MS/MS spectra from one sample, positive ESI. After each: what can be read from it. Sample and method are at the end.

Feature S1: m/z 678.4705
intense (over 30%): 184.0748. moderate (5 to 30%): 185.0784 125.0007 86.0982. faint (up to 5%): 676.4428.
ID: C35H69NO9P+; most likely C35H68NO9P as [M+H]+. No structure assigned. Class: Glycerophospholipids. Confidence 0.83. RT 3.7 min.
Fragment ions: 86.0982 C5H12N+

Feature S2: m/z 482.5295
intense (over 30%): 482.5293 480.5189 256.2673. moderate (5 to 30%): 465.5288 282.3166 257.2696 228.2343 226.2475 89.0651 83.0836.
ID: Composition C32H68NO+; not identified further. This scan alone may not settle the call. RT 8.4 min.

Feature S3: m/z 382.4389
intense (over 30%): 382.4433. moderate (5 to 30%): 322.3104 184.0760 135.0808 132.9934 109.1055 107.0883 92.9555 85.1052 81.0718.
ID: Low-mass fragments fit 81.0718 C6H9+. RT 4.3 min.

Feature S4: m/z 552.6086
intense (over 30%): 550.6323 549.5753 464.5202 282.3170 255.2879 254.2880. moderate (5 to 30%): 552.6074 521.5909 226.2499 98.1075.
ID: Tentative composition C37H78NO+. This scan alone may not settle the call. RT 8.4 min.

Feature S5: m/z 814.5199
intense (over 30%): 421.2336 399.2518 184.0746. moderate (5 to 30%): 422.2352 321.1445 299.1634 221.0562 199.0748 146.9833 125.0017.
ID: [2M+NH4]+ of C18H39O7P; probably Tri(butoxyethyl)phosphate, CCCCOCCOP(=O)(OCCOCCCC)OCCOCCCC or a near isomer. Another ion of the same compound would help confirm this. Confidence 0.71. RT 3.2 min.
Fragment ions: 146.9833 C4H4O4P+; 184.0746 C5H15NO4P+; 221.0562 C8H14O5P+

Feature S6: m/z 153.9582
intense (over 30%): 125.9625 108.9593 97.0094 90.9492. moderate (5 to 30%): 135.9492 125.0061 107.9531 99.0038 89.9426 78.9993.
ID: Precursor loses CO to 125.9625, CH2O2 to 107.9531. RT 1.5 min.

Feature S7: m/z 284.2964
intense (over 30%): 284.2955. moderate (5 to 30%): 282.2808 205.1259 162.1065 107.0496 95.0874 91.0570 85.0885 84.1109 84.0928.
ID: Composition C18H38NO+; not identified further. This scan alone may not settle the call. RT 5.3 min.

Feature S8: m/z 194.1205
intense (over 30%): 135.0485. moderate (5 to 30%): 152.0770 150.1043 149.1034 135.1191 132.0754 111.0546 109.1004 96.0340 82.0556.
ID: Candidate ion formulas, none certain: C8H20NO2S+ (score 0.09, explains 34%). Precursor loses C3H9N to 135.0485. Low-mass fragments fit 135.1191 C10H15+. RT 7.2 min.

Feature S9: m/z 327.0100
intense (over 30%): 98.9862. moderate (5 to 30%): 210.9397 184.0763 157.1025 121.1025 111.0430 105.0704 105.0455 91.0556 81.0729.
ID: Low-mass fragments fit 121.1025 C9H13+. RT 2.8 min.

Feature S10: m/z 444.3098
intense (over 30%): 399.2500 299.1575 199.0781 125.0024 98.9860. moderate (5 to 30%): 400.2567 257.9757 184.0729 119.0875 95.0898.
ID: Unassigned. RT 3.2 min.

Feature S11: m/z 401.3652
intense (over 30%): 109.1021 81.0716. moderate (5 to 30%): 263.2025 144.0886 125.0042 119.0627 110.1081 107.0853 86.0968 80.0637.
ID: Low-mass fragments fit 109.1021 C8H13+, 86.0968 C5H12N+, 81.0716 C6H9+. RT 4.2 min.

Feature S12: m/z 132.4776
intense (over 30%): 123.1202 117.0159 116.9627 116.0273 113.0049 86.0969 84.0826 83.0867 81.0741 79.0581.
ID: No confident match or formula. RT 2.3 min.

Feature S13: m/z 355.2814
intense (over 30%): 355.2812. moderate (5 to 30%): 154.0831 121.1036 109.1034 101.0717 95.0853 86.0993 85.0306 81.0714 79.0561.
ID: Low-mass fragments fit 101.0717 C4H9N2O+, 81.0714 C6H9+, 79.0561 C6H7+. RT 3.6 min.

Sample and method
Species: Mus musculus
Instrument: maXis
Material: heart tissue
Health: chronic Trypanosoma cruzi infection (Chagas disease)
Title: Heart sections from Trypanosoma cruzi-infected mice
